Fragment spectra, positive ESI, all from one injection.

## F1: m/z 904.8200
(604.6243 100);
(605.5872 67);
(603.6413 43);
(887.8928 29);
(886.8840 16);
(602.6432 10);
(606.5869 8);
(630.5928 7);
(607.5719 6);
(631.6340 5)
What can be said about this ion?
Ion formula probably C57H108NO6+. What was isolated is the M+2 isotope of that ion. Retention 1696 s.

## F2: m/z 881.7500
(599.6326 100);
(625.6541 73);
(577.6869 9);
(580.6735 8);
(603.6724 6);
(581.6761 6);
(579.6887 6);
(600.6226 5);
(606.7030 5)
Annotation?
The ion is C55H102NaO6+. This scan alone may not settle the call. Retention 1697 s.

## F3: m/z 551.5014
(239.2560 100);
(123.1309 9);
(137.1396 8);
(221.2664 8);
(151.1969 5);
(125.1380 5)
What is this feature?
The ion is C35H67O4+. This scan alone may not settle the call. Retention 1698 s.

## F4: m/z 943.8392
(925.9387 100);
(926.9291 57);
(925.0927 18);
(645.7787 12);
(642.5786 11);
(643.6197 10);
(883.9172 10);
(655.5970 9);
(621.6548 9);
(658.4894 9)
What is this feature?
Ion formula probably C59H111N2O6+. Another ion of the same compound would help confirm this. Retention 1698 s.

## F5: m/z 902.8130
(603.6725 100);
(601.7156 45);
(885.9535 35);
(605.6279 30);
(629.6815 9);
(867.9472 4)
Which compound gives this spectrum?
The ion is C57H108NO6+. This scan alone may not settle the call. Retention 1700 s.

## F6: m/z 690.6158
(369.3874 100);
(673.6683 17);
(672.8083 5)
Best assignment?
Ion formula probably C47H80NO2+. This scan alone may not settle the call. Much of the strong signal is not assigned to this ion. Retention 1704 s.

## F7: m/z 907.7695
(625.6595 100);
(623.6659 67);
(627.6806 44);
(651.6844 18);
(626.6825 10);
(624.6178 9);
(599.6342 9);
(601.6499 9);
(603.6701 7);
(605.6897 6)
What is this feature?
Ion formula probably C57H104NaO6+. Retention 1707 s.
Annotated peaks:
  627.6806 = C45H87+

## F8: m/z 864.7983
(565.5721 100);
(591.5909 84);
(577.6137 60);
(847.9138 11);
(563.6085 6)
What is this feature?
The ion is C54H106NO6+. This scan alone may not settle the call. Retention 1707 s.

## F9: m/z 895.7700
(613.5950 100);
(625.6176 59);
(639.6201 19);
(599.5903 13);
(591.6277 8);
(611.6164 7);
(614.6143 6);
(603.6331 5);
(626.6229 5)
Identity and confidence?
The ion is C56H104NaO6+. This scan alone may not settle the call. Retention 1711 s.

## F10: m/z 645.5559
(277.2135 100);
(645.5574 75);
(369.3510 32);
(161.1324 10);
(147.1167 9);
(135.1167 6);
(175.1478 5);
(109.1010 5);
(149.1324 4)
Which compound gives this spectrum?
A weak lead: CE 16:1, C43H74O2, [M+Na]+. (p = 0.62). Retention 1712 s.
Annotated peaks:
  645.5574 = precursor
  369.3510 = C27H45+
  277.2135 = C16H30NaO2+
  175.1478 = C13H19+
  161.1324 = C12H17+
  149.1324 = C11H17+
  147.1167 = C11H15+
  135.1167 = C10H15+
  109.1010 = C8H13+

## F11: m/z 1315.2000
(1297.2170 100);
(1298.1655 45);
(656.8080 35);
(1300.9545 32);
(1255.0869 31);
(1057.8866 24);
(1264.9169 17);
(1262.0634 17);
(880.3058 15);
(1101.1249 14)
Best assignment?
Ion formula probably C90H156NO4+. Another ion of the same compound would help confirm this. Much of the strong signal is not assigned to this ion. Retention 1716 s.

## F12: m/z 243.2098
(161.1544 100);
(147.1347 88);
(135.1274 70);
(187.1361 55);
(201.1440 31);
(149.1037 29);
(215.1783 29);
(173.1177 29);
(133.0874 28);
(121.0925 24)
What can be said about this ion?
The ion is C18H27+. This scan alone may not settle the call. Much of the strong signal is not assigned to this ion. Retention 1716 s.

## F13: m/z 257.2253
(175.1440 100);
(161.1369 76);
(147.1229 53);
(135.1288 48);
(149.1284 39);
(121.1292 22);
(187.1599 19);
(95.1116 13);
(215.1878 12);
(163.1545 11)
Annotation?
The ion is C19H29+. This scan alone may not settle the call. Much of the strong signal is not assigned to this ion. Retention 1718 s.

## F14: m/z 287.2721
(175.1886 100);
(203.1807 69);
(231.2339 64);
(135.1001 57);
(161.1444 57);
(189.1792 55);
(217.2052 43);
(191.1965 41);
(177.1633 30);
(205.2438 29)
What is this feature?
The ion is C21H35+. This scan alone may not settle the call. Much of the strong signal is not assigned to this ion. Retention 1718 s.

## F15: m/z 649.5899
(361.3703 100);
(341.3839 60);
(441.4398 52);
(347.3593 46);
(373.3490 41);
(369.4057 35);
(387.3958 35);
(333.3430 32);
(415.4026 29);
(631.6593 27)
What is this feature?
Ion formula probably C45H77O2+. This scan alone may not settle the call. Much of the strong signal is not assigned to this ion. Retention 1719 s.

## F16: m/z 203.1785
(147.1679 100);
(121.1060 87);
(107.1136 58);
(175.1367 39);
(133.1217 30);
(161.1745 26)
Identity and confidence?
Ion formula probably C15H23+. This scan alone may not settle the call. Much of the strong signal is not assigned to this ion. Retention 1721 s.

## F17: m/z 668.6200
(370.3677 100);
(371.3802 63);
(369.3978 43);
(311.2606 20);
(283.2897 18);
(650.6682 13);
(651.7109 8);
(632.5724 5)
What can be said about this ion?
Ion formula probably C41H82NO5+. This scan alone may not settle the call. Retention 1722 s.

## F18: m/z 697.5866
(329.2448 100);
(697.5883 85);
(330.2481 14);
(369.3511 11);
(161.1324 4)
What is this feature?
C47H78NaO2+; most likely C47H78O2 as [M+Na]+. No structure assigned. Class: Steroids and steroid derivatives. (p = 0.95). Retention 1723 s.
Annotated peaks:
  697.5883 = precursor
  369.3511 = C27H45+
  329.2448 = C20H34NaO2+
  161.1324 = C12H17+

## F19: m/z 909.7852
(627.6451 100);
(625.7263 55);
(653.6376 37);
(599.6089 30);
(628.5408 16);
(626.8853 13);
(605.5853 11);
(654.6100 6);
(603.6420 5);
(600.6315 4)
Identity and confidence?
The ion is C57H106NaO6+. This scan alone may not settle the call. Retention 1727 s.

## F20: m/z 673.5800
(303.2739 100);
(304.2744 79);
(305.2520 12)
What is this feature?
Ion formula probably C45H76NaO2+. What was isolated is the M+2 isotope of that ion. Retention 1727 s.

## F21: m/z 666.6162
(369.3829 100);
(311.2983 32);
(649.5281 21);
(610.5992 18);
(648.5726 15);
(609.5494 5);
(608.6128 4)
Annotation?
Ion formula probably C45H80NO2+. This scan alone may not settle the call. Much of the strong signal is not assigned to this ion. Retention 1729 s.

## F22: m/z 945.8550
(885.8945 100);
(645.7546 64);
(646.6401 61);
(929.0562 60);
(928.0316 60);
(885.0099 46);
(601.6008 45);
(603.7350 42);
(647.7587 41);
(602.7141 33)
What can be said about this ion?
Ion formula probably C59H113N2O6+. Another ion of the same compound would help confirm this. Retention 1733 s.

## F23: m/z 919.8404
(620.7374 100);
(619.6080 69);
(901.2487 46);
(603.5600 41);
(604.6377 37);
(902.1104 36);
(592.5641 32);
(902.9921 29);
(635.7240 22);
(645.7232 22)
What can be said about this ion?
The ion is C57H111N2O6+. Another ion of the same compound would help confirm this. Retention 1734 s.

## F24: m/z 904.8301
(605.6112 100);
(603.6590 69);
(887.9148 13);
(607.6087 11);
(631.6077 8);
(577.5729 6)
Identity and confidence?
Ion formula probably C57H110NO6+. (p = 0.64). Retention 1736 s.

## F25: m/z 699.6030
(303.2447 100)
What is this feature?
The ion is C47H80NaO2+. This scan alone may not settle the call. Retention 1751 s.

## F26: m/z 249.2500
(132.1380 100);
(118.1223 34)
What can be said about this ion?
No confident formula. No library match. Retention 1755 s.

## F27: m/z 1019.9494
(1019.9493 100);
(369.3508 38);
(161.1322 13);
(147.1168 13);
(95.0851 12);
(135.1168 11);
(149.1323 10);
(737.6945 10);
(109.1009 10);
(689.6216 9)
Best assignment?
C72H123O2+; most likely C72H122O2 as [M+H]+. No structure assigned. This scan alone may not settle the call. (p = 0.71). Retention 1763 s.
Structure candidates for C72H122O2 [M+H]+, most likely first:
  CC(C)CCCC(C)C1CCC2C3CC=C4CC(CCCCCCCCC=CCCCCCCCC(=O)OC5CCC6(C)C(=CCC7C6CCC6(C)C(C(C)CCCC(C)C)CCC76)C5)CCC4(C)C3CCC12C (25%)
  none of these (75%)
Annotated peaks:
  1019.9493 = precursor
  737.6945 = C54H89+
  689.6216 = C48H81O2+
  369.3508 = C27H45+
  161.1322 = C12H17+
  149.1323 = C11H17+
  147.1168 = C11H15+
  135.1168 = C10H15+
  109.1009 = C8H13+
  95.0851 = C7H11+

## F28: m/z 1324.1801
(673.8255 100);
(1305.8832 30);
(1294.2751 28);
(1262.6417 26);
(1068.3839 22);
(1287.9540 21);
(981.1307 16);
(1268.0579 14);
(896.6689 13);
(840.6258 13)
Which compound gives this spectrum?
Ion formula probably C90H156NaO4+. Another ion of the same compound would help confirm this. Much of the strong signal is not assigned to this ion. Retention 1764 s.

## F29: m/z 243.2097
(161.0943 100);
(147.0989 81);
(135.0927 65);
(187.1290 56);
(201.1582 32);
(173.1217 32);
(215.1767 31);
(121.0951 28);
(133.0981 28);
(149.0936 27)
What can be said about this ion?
The ion is C18H27+. This scan alone may not settle the call. Much of the strong signal is not assigned to this ion. Retention 1764 s.

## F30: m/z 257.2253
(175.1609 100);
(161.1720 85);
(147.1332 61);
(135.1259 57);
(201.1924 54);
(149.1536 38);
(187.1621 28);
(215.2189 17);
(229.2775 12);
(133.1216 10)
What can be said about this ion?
The ion is C19H29+. This scan alone may not settle the call. Much of the strong signal is not assigned to this ion. Retention 1766 s.

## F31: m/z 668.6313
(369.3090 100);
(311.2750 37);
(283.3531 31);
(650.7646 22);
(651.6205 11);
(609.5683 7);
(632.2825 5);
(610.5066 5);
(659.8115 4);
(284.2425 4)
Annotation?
Ion formula probably C45H82NO2+. This scan alone may not settle the call. Much of the strong signal is not assigned to this ion. Retention 1768 s.

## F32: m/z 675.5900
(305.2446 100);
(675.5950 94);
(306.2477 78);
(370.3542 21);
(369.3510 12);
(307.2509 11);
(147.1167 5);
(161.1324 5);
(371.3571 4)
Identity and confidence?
Small ions: 161.1324 C12H17+, 147.1167 C11H15+. No confident formula. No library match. Retention 1769 s.

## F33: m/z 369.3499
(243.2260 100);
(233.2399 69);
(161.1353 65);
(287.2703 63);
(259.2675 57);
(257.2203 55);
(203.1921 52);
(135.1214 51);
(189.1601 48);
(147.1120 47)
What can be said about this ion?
Ion formula probably C27H45+. This scan alone may not settle the call. Much of the strong signal is not assigned to this ion. Retention 1771 s.

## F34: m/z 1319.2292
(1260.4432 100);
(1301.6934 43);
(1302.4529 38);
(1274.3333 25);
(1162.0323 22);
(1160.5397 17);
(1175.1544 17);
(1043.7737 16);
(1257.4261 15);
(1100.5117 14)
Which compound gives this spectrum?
Ion formula probably C90H160NO4+. Another ion of the same compound would help confirm this. Retention 1771 s.

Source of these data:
Sample origin: Homo sapiens
Instrument: LTQ Velos ETD
This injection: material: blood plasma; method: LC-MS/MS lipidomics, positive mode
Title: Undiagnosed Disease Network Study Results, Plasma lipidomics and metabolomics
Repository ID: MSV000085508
